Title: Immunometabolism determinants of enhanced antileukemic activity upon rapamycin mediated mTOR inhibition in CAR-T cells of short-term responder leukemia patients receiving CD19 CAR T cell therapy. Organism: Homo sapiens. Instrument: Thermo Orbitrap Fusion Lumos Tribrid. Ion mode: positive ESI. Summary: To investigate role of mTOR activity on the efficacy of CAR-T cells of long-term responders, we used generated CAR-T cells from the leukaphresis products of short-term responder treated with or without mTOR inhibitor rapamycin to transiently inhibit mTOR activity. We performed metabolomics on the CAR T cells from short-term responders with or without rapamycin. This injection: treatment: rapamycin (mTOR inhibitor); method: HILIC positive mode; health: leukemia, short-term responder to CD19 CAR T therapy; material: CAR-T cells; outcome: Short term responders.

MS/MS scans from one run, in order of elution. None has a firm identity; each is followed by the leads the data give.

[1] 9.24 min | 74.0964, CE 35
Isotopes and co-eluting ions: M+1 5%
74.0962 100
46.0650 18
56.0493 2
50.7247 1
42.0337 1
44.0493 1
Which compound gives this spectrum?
The ion is C4H12N+. Class: Organonitrogen compounds. Possibly formed in the source.
Annotated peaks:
  74.0962 C4H12N+ precursor
  46.0650 C2H8N+
  44.0493 C2H6N+

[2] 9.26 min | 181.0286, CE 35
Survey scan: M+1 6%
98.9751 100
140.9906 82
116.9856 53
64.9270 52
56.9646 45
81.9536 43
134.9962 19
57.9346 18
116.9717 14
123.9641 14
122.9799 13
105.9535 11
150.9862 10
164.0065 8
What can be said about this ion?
Reads as inorganic or metal-containing ion.

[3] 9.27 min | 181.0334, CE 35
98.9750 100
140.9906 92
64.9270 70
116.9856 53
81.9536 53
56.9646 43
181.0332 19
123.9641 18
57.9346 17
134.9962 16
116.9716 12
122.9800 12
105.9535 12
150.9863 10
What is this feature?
Reads as inorganic or metal-containing ion. The spectrum may be mixed.

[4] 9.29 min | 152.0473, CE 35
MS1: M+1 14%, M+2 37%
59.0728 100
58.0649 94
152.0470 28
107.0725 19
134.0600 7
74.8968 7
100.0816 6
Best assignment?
Candidate ion formulas, none certain: C5H11ClNO2+ (62% of fragment height); C4H11NO3P+ (62% of fragment height). Low-mass fragments fit 58.0649 C3H8N+.

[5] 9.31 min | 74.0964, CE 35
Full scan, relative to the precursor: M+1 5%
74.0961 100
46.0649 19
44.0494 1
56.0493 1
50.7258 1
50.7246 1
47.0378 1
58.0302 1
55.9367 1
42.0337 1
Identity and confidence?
The ion is C4H12N+. Class: Organonitrogen compounds. Possibly formed in the source.
Annotated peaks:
  74.0961 C4H12N+ precursor
  46.0649 C2H8N+
  44.0494 C2H6N+

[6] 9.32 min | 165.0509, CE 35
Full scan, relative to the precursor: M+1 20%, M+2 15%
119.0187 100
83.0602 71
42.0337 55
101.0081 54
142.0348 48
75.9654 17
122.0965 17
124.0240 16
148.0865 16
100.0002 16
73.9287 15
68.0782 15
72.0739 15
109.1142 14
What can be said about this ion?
Unknown.

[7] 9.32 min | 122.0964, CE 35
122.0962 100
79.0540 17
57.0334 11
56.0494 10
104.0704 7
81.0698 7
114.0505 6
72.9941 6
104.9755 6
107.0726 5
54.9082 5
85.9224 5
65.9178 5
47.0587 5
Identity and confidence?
The ion is C8H12N+. The spectrum may be mixed.

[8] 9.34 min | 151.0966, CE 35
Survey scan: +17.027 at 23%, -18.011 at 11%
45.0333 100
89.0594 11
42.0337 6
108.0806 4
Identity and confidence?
[M+H]+ of C6H14O4; a weak lead is Triethylene glycol, OCCOCCOCCO or something close to it. Class: Organooxygen compounds.
Annotated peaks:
  89.0594 C4H9O2+
  45.0333 C2H5O+
Candidates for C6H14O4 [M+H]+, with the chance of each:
  Triethylene glycol, OCCOCCOCCO: 0.45
  other: 0.55

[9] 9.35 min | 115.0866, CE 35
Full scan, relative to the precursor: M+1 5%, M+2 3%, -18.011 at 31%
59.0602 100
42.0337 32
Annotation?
Ion C5H11N2O+, likely [M+H]+ of C5H10N2O; structure open.
Annotated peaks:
  59.0602 C2H7N2+
  42.0337 C2H4N+

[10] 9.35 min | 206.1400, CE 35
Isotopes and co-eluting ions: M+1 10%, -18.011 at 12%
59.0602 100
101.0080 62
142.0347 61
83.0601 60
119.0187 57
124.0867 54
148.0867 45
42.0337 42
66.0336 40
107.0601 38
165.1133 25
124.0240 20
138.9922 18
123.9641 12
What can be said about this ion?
Tentative composition C10H16N5+. This spectrum alone may not be enough to confirm it.
Annotated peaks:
  165.1133 C8H13N4+
  148.0867 C8H10N3+
  124.0867 C6H10N3+
  107.0601 C6H7N2+
  83.0601 C4H7N2+
  66.0336 C4H4N+
  59.0602 C2H7N2+
  42.0337 C2H4N+

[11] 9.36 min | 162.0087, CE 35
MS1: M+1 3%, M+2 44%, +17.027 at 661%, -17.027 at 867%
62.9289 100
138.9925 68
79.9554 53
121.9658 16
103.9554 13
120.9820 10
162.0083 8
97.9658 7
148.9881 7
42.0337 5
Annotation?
Reads as inorganic or metal-containing ion.

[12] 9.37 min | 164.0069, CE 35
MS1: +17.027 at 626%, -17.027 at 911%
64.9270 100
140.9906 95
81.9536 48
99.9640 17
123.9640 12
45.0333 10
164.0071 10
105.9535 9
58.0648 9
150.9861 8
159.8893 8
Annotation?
Reads as inorganic or metal-containing ion.

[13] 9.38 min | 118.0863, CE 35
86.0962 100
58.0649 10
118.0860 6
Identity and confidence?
The ion is C5H12NO2+. The spectrum may be mixed.

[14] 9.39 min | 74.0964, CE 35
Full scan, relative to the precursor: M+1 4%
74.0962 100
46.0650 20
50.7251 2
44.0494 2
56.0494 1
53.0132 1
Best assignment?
The ion is C4H12N+. Class: Organonitrogen compounds. Possibly formed in the source.
Annotated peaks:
  74.0962 C4H12N+ precursor
  46.0650 C2H8N+
  44.0494 C2H6N+

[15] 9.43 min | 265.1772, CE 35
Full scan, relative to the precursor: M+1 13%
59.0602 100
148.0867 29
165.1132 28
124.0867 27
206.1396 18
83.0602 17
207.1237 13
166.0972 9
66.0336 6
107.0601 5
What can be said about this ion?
Candidate ion formulas, none certain: C12H21N6O+ (93% of fragment height). If right, neutral C12H20N6O, [M+H]+. Assuming C12H21N6O+: main product ions: 207.1237 C10H15N4O+, 206.1396 C10H16N5+, 166.0972 C8H12N3O+, 165.1132 C8H13N4+, 148.0867 C8H10N3+, 124.0867 C6H10N3+, 107.0601 C6H7N2+, 83.0602 C4H7N2+, 66.0336 C4H4N+, 59.0602 C2H7N2+.

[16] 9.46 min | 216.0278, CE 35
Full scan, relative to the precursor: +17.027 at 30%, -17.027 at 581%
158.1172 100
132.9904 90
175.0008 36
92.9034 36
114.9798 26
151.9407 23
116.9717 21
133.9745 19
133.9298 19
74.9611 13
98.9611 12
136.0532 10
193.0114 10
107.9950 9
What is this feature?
Reads as inorganic or metal-containing ion.

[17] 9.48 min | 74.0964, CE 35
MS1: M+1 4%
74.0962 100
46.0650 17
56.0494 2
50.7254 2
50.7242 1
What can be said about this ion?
The ion is C4H12N+. Class: Organonitrogen compounds. Possibly formed in the source.
Annotated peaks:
  74.0962 C4H12N+ precursor
  46.0650 C2H8N+

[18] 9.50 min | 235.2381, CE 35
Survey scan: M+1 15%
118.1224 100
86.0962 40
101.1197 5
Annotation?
Tentative composition C12H31N2O2+.
Annotated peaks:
  118.1224 C6H16NO+
  86.0962 C5H12N+

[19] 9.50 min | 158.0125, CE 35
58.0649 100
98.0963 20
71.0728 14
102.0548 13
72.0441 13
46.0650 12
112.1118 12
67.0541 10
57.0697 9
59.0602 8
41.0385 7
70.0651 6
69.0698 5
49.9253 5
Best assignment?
Low-mass fragments fit 41.0385 C3H5+. The spectrum may be mixed.

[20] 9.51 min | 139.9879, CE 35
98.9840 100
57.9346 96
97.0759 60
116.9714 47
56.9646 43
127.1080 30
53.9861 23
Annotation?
Reads as inorganic or metal-containing ion. The spectrum may be mixed.

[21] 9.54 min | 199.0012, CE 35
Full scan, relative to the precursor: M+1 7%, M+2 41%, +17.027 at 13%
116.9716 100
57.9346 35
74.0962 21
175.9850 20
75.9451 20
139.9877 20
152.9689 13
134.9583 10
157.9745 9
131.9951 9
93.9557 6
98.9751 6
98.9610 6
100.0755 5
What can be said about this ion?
Reads as inorganic or metal-containing ion.

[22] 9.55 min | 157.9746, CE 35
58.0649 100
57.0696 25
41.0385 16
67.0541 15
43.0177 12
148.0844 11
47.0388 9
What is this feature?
No confident match or formula. The spectrum may be mixed.

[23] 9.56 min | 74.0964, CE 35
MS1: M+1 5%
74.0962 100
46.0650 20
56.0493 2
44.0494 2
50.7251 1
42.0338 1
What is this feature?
The ion is C4H12N+. Class: Organonitrogen compounds. Possibly formed in the source.
Annotated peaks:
  74.0962 C4H12N+ precursor
  46.0650 C2H8N+
  44.0494 C2H6N+

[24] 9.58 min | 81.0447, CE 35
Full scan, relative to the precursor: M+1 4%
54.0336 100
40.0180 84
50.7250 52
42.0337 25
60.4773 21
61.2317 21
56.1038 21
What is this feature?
The ion is C4H5N2+.
Annotated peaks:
  54.0336 C3H4N+
  42.0337 C2H4N+
  40.0180 C2H2N+

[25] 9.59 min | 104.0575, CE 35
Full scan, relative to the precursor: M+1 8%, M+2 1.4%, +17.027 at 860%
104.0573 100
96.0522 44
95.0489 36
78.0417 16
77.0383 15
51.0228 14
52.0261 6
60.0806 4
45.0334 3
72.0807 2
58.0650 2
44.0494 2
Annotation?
Low-mass fragments fit 45.0334 C2H5O+.

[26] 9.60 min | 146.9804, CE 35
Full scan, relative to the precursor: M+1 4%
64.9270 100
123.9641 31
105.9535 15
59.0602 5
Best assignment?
Reads as inorganic or metal-containing ion.

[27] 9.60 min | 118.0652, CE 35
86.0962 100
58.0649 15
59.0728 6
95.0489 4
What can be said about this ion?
No confident match or formula. The spectrum may be mixed.

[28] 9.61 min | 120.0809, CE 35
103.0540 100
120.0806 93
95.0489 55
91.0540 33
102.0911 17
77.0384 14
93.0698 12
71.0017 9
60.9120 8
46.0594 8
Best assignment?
Losses from the precursor: NH3 to 103.0540, HCN to 93.0698. Low-mass fragments fit 103.0540 C8H7+, 93.0698 C7H9+, 91.0540 C7H7+, 77.0384 C6H5+.

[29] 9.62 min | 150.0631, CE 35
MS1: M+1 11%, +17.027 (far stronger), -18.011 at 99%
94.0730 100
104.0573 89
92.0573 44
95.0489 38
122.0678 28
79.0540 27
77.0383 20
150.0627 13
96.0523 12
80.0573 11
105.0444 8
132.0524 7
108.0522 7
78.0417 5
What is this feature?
Losses from the precursor: CO to 122.0678, CH2O2 to 104.0573.
